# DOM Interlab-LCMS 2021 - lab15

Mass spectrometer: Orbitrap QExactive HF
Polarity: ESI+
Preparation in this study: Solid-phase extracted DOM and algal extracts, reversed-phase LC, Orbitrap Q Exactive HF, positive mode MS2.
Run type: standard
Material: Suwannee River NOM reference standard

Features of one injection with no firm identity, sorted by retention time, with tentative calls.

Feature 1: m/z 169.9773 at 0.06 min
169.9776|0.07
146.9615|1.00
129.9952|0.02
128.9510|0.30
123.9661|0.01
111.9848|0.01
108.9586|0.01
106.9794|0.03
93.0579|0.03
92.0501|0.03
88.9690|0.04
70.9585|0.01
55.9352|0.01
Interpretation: Likely inorganic or metal-containing ion. Estimated probability 0.80.

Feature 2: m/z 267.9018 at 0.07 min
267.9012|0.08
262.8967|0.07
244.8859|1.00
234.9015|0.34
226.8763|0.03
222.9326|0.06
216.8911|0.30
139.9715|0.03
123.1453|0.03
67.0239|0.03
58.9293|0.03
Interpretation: Likely inorganic or metal-containing ion. Estimated probability 0.80.

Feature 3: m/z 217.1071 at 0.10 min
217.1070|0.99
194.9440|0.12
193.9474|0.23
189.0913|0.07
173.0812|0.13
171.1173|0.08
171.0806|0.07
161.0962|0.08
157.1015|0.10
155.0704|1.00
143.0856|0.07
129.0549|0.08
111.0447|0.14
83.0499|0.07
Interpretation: Tentatively Lactone G (AA-DEG), O=C1CCCCC(=O)OCCOCCO1 (C10H16O5, [M+H]+). This scan alone may not settle the call. Estimated probability 0.58.
Structure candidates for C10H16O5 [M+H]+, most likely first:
- Lactone G (AA-DEG), O=C1CCCCC(=O)OCCOCCO1 0.58
- not listed 0.42
Assigned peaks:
- 217.1070 C10H17O5+ (precursor)
- 173.0812 C8H13O4+ (loss of C2H4O)
- 155.0704 C8H11O3+ (loss of C2H6O2)
- 129.0549 C6H9O3+ (loss of C4H8O2)
- 111.0447 C6H7O2+
- 83.0499 C5H7O+

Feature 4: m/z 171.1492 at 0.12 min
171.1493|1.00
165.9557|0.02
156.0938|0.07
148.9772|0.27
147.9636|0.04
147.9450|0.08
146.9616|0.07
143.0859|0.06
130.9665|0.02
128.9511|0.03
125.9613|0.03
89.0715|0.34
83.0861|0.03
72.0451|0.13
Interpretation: Tentatively 3-Cyclohexyl-1,1-dimethylurea, CN(C)C(=O)NC1CCCCC1 (C9H18N2O, [M+H]+).

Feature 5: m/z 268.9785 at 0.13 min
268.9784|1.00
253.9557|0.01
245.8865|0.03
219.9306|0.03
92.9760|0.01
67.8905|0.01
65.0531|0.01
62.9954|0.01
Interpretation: Likely inorganic or metal-containing ion. Estimated probability 0.65.

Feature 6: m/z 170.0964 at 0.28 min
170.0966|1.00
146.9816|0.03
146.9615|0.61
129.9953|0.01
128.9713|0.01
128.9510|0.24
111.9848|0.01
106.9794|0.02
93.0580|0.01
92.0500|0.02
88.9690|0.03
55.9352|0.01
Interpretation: Tentative composition C12H12N+.

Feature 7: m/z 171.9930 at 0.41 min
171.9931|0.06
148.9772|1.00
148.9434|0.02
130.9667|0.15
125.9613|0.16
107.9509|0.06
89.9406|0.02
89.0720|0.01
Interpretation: Likely inorganic or metal-containing ion. Estimated probability 0.80.

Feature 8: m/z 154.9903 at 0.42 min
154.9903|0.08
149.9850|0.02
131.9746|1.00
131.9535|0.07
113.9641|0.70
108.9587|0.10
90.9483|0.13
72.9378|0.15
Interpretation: Likely inorganic or metal-containing ion. Estimated probability 0.80.

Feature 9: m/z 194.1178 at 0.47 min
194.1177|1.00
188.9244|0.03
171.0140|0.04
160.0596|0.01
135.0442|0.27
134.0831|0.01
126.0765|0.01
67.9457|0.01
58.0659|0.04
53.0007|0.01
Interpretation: Tentatively (4-carboxyphenyl)methyl-trimethylazanium, C[N+](C)(C)Cc1ccc(C(=O)O)cc1 (C11H16NO2, [M]+). Estimated probability 0.63.
Structure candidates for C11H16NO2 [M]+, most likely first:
- (4-carboxyphenyl)methyl-trimethylazanium, C[N+](C)(C)Cc1ccc(C(=O)O)cc1 0.63
- (3-carboxyphenyl)methyl-trimethylazanium, C[N+](C)(C)Cc1cccc(C(=O)O)c1 0.03
- not listed 0.34
Assigned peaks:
- 194.1177 C11H16NO2+ (precursor)
- 135.0442 C8H7O2+ (loss of C3H9N)
- 58.0659 C3H8N+

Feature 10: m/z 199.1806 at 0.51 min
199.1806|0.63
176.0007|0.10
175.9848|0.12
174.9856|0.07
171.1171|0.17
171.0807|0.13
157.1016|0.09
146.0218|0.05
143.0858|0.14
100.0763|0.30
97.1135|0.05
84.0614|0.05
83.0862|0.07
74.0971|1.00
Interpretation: Ion C11H23N2O+, likely [M+H]+ of C11H22N2O; structure open. Likely class: Organic carbonic acids and derivatives. Estimated probability 0.83.
Structure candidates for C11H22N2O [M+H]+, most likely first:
- 3-cyclohexyl-1,1-diethylurea, CCN(CC)C(=O)NC1CCCCC1 0.10
- not listed 0.90
Assigned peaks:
- 199.1806 C11H23N2O+ (precursor)
- 100.0763 C5H10NO+ (loss of C6H13N)
- 83.0862 C6H11+
- 74.0971 C4H12N+

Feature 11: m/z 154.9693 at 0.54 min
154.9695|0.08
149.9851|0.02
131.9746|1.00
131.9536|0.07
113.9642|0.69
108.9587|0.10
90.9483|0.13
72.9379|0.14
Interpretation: Likely inorganic or metal-containing ion. Estimated probability 0.80.

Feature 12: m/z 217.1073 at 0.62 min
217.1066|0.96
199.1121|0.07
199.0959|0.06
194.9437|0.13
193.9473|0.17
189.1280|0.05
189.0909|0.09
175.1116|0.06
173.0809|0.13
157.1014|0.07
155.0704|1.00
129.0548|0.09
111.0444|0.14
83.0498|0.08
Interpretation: Tentative composition C10H17O5+. The call may need more than this one scan. Estimated probability 0.72.
Structure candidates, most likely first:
- Lactone G (AA-DEG), O=C1CCCCC(=O)OCCOCCO1 as [M+H]+ 0.21
- bis(2-hydroxyethyl) hexanedioate, O=C(CCCCC(=O)OCCO)OCCO as [M+H-H2O]+ 0.13
- not listed 0.66
Assigned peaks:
- 217.1066 C10H17O5+ (precursor)
- 173.0809 C8H13O4+ (loss of C2H4O)
- 155.0704 C8H11O3+ (loss of C2H6O2)
- 129.0548 C6H9O3+ (loss of C4H8O2)
- 111.0444 C6H7O2+
- 83.0498 C5H7O+

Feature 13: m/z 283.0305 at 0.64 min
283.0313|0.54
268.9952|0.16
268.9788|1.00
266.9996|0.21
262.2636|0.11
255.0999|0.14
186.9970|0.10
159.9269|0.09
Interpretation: Likely inorganic or metal-containing ion. This scan alone may not settle the call. Estimated probability 0.78.

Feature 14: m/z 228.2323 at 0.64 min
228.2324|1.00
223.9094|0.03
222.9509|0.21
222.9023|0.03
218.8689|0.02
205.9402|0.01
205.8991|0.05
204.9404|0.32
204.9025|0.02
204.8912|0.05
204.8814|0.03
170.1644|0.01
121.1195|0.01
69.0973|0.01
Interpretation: Likely inorganic or metal-containing ion. Estimated probability 0.80.

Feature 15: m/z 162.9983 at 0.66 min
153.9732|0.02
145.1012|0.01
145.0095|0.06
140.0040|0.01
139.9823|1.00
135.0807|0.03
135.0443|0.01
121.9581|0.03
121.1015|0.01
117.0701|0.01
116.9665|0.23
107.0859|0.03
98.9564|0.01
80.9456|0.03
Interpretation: Likely inorganic or metal-containing ion. Estimated probability 0.80.

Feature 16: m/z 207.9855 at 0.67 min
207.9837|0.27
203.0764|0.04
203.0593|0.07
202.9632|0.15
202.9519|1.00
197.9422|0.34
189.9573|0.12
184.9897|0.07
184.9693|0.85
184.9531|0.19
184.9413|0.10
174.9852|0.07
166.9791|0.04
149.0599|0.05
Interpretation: Likely inorganic or metal-containing ion. Estimated probability 0.80.

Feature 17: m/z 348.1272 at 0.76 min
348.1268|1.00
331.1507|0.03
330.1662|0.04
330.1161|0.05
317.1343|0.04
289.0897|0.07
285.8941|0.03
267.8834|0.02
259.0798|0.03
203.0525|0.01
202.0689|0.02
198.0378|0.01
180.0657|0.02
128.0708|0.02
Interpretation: Fragments with one fitting formula: 128.0708 C6H10NO2+. No confident formula. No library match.

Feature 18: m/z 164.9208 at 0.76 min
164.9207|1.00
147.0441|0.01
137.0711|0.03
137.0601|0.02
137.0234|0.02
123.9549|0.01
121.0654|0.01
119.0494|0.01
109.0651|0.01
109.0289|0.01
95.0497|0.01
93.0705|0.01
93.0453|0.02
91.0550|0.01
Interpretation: No confident formula. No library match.

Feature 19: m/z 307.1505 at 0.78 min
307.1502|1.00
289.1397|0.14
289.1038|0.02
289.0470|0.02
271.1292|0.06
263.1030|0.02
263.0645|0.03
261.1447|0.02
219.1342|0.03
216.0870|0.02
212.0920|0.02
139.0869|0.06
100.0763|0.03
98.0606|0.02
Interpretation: Tentative composition C12H23N2O7+. Estimated probability 0.61.
Assigned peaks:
- 307.1502 C12H23N2O7+ (precursor)
- 289.1397 C12H21N2O6+ (loss of H2O)
- 271.1292 C12H19N2O5+ (loss of 2 H2O)
- 261.1447 C11H21N2O5+ (loss of CH2O2)
- 219.1342 C9H19N2O4+ (loss of C3H4O3)
- 216.0870 C9H14NO5+ (loss of C3H9NO2)
- 212.0920 C10H14NO4+ (loss of C2H9NO3)
- 139.0869 C7H11N2O+
- 100.0763 C5H10NO+
- 98.0606 C5H8NO+

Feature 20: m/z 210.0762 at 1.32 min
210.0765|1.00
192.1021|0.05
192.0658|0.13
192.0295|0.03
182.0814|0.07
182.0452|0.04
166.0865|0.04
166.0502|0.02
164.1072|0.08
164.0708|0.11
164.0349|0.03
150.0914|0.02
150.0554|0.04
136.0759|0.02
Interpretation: Ion C10H12NO4+, likely [M+H]+ of C10H11NO4; structure open. Estimated probability 0.85.
Assigned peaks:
- 210.0765 C10H12NO4+ (precursor)
- 192.0658 C10H10NO3+ (loss of H2O)
- 182.0814 C9H12NO3+ (loss of CO)
- 182.0452 C8H8NO4+ (loss of C2H4)
- 166.0865 C9H12NO2+ (loss of CO2)
- 166.0502 C8H8NO3+ (loss of C2H4O)
- 164.0708 C9H10NO2+ (loss of CH2O2)
- 164.0349 C8H6NO3+ (loss of C2H6O)
- 150.0554 C8H8NO2+ (loss of C2H4O2)
- 136.0759 C8H10NO+ (loss of C2H2O3)

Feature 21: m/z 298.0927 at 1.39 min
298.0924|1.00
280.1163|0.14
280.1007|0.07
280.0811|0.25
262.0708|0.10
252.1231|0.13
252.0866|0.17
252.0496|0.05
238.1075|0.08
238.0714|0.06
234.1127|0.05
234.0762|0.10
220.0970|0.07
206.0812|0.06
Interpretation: Composition C13H16NO7+; not identified further.

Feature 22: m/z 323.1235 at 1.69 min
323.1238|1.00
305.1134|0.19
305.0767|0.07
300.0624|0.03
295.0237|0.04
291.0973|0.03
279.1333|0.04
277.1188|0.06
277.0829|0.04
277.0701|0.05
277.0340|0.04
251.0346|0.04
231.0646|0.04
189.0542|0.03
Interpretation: Composition C15H19N2O6+; not identified further. This scan alone may not settle the call.

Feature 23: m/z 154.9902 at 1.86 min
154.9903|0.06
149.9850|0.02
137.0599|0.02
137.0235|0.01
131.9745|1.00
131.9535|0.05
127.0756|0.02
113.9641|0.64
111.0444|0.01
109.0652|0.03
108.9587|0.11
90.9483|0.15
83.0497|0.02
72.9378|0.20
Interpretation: Likely inorganic or metal-containing ion. Estimated probability 0.80.

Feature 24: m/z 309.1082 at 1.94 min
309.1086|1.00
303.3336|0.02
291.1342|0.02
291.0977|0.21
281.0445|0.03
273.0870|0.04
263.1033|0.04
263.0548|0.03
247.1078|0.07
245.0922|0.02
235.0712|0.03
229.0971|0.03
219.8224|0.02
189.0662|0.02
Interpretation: Tentative composition C14H17N2O6+. Estimated probability 0.67.
Structure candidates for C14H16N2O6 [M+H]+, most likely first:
- Indicaxanthin, O=C([O-])C1=CC(=CC=[N+]2CCCC2C(=O)O)CC(C(=O)O)N1 0.40
- CCN1CC2CC(O)c3c(C(=O)O)c(=O)c(OC)c(n32)C1=O 0.03
- not listed 0.57
Assigned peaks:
- 309.1086 C14H17N2O6+ (precursor)
- 291.0977 C14H15N2O5+ (loss of H2O)
- 263.1033 C13H15N2O4+ (loss of CH2O2)
- 247.1078 C13H15N2O3+ (loss of CH2O3)
- 245.0922 C13H13N2O3+ (loss of CH2O2 + H2O)
- 189.0662 C10H9N2O2+

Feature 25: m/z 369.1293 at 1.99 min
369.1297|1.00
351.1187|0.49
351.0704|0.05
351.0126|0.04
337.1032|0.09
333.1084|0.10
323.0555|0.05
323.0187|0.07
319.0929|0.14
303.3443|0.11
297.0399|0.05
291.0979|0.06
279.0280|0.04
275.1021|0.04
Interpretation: Composition C16H21N2O8+; not identified further. This scan alone may not settle the call.

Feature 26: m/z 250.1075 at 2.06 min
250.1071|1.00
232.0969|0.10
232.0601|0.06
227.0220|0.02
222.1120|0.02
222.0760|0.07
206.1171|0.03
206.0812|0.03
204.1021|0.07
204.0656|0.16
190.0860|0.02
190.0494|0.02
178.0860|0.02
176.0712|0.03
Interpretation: Tentative composition C13H16NO4+. May be an in-source fragment. Estimated probability 0.67.
Assigned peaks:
- 250.1071 C13H16NO4+ (precursor)
- 232.0969 C13H14NO3+ (loss of H2O)
- 206.0812 C11H12NO3+ (loss of C2H4O)
- 204.1021 C12H14NO2+ (loss of CH2O2)
- 204.0656 C11H10NO3+ (loss of C2H6O)
- 176.0712 C10H10NO2+ (loss of C3H6O2)

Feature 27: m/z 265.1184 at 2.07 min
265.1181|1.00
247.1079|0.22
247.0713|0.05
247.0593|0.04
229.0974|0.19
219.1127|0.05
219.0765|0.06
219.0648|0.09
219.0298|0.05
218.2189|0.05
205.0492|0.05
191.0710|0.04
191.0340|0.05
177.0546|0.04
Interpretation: Ion C13H17N2O4+, likely [M+H]+ of C13H16N2O4; structure open. Estimated probability 0.79.
Assigned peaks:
- 265.1181 C13H17N2O4+ (precursor)
- 247.1079 C13H15N2O3+ (loss of H2O)
- 229.0974 C13H13N2O2+ (loss of 2 H2O)
- 219.0765 C11H11N2O3+ (loss of C2H6O)
- 191.0710 C11H11O3+ (loss of C2H6N2O)
- 191.0340 C10H7O4+ (loss of C3H10N2)
- 177.0546 C10H9O3+ (loss of C3H8N2O)

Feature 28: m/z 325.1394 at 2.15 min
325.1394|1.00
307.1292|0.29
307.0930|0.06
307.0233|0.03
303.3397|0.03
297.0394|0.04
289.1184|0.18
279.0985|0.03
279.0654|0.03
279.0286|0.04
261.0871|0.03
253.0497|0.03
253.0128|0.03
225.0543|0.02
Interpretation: Tentative composition C15H21N2O6+. Estimated probability 0.62.
Structure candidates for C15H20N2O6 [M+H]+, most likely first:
- Quinoxalinedione + 2Methyl +, Cc1cc2[nH]c(=O)c(=O)n(CC(O)C(O)C(O)CO)c2cc1C 0.16
- not listed 0.84
Assigned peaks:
- 325.1394 C15H21N2O6+ (precursor)
- 307.1292 C15H19N2O5+ (loss of H2O)
- 289.1184 C15H17N2O4+ (loss of 2 H2O)
- 279.0985 C13H15N2O5+ (loss of C2H6O)
- 261.0871 C13H13N2O4+ (loss of C2H8O2)

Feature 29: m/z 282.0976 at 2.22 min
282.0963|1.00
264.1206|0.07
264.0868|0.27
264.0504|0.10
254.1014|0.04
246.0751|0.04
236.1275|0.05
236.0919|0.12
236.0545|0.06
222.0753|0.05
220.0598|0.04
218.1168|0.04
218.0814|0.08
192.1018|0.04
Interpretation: Neutral losses: CH2O2 to 236.0919, CH2O2 + H2O to 218.0814. No confident formula. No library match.
